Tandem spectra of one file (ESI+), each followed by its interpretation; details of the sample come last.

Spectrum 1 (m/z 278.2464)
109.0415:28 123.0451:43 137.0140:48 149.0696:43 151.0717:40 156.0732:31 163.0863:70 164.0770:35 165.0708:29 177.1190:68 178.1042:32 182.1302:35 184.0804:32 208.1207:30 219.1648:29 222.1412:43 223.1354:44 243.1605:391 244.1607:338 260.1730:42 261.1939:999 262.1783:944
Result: Tentative composition C18H32NO+. A better scan would help confirm this. Some main peaks are unassigned, so the spectrum may be mixed. Retention 11.3 min.

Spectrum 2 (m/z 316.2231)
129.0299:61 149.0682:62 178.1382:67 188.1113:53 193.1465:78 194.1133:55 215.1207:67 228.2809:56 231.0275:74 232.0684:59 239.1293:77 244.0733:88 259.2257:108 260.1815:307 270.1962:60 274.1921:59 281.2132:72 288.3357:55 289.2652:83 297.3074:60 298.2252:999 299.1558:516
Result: Tentative composition C18H31NNaO2+. This ion alone may not settle the call. Retention 11.3 min.

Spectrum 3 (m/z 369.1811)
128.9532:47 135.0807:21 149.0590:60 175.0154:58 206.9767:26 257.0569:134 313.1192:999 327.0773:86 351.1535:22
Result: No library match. Tentative formulas, best first: C19H30O5P+, score 0.46. Neutral losses: C4H8 to 313.1192. Retention 11.1 min.

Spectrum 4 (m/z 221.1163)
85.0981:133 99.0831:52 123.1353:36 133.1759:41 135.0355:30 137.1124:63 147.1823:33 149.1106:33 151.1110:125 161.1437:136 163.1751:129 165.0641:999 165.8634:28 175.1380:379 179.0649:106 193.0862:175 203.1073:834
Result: Tentative composition C13H17O3+. Some main peaks are unassigned, so the spectrum may be mixed. Retention 11.1 min.

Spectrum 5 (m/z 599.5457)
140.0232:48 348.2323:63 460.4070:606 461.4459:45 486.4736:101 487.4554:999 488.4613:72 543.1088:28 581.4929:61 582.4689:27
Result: Composition C35H67N8+; not identified further. A better scan would help confirm this. Some main peaks are unassigned, so the spectrum may be mixed. Retention 11.0 min.

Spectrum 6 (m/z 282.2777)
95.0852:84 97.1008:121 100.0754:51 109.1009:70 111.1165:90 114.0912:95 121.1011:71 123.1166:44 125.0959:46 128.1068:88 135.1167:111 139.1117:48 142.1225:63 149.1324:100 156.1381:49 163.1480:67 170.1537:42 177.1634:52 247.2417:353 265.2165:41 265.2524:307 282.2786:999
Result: Tentatively the lipid FA 18:1 amide (C18H35NO, [M+H]+). Retention 10.9 min.
Fragment ions: 95.0852 C7H11+; 97.1008 C7H13+; 100.0754 C5H10NO+; 109.1009 C8H13+; 111.1165 C8H15+; 114.0912 C6H12NO+; 121.1011 C9H13+; 123.1166 C9H15+; 125.0959 C8H13O+; 128.1068 C7H14NO+; 135.1167 C10H15+; 139.1117 C9H15O+; 142.1225 C8H16NO+; 149.1324 C11H17+; 156.1381 C9H18NO+; 170.1537 C10H20NO+; 247.2417 C18H31+; 265.2524 C18H33O+; 282.2786 C18H36NO+ (precursor)

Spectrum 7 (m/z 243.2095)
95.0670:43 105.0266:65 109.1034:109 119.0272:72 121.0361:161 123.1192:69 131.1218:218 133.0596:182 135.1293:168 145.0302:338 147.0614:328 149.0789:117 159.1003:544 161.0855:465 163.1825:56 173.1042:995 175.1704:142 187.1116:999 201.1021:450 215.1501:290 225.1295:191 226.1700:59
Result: Composition C18H27+; not identified further. A better scan would help confirm this. Some main peaks are unassigned, so the spectrum may be mixed. Retention 10.8 min.

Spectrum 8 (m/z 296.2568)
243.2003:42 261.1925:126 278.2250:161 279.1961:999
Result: Tentative composition C18H34NO2+. Some main peaks are unassigned, so the spectrum may be mixed. Retention 10.8 min.

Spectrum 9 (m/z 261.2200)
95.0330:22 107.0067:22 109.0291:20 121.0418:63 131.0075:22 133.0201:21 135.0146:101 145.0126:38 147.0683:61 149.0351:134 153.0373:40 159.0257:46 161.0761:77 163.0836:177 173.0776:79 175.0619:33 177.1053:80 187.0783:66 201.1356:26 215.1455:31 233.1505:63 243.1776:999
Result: Composition C18H29O+; not identified further. This ion alone may not settle the call. Some main peaks are unassigned, so the spectrum may be mixed. Retention 11.4 min.

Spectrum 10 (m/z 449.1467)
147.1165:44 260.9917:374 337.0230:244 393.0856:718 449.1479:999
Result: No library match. Tentative formulas, best first: C20H25N4O6S+, score 0.59. The first would be C20H24N4O6S as [M+H]+. If C20H25N4O6S+: peaks explained: 393.0856 C16H17N4O6S+, 337.0230 C12H9N4O6S+, 260.9917 C6H5N4O6S+, 147.1165 C11H15+. Neutral losses: C4H8 to 393.0856. Retention 11.3 min.

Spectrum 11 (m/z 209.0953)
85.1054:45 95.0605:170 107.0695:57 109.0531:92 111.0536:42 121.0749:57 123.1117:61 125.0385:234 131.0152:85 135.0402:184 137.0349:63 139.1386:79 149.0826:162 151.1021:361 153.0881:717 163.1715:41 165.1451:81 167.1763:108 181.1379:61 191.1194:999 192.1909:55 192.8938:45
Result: Composition C15H13O+; not identified further. A better scan would help confirm this. Some main peaks are unassigned, so the spectrum may be mixed. Retention 11.1 min.

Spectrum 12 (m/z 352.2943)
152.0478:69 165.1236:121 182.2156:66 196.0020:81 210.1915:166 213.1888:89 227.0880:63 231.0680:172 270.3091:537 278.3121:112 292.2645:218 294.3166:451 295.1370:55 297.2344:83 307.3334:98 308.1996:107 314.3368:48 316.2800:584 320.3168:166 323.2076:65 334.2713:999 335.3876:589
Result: Tentative composition C20H38N3O2+. A better scan would help confirm this. Some main peaks are unassigned, so the spectrum may be mixed. Retention 10.9 min.

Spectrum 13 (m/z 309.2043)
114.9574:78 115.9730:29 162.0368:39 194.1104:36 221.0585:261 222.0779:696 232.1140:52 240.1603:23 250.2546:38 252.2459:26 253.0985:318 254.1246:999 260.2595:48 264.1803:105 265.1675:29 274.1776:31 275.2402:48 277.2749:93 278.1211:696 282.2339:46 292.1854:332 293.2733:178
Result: Composition C18H29O4+; not identified further. A better scan would help confirm this. Some main peaks are unassigned, so the spectrum may be mixed. Retention 11.3 min.

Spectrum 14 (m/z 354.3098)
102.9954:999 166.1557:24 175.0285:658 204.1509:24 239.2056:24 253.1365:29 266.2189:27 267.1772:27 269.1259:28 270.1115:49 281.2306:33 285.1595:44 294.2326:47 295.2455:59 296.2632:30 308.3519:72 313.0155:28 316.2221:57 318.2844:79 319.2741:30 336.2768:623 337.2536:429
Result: Likely siloxane background ion. A better scan would help confirm this. Retention 11.3 min.

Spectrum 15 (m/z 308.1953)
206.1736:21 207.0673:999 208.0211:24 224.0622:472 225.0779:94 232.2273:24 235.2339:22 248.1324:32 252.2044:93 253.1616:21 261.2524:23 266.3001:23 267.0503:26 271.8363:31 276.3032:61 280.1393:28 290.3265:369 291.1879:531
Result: Tentative composition C16H26N3O3+. A better scan would help confirm this. Some main peaks are unassigned, so the spectrum may be mixed. Retention 10.8 min.

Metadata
Organism: Homo sapiens
Mass spectrometer: LTQ Orbitrap Velos
Preparation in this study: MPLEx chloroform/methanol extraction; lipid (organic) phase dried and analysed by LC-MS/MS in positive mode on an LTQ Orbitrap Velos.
Material: Calu-3 2B4 cells
Method: lipidomics, positive mode
Time: 24 hours
Treatment: mock infection
Data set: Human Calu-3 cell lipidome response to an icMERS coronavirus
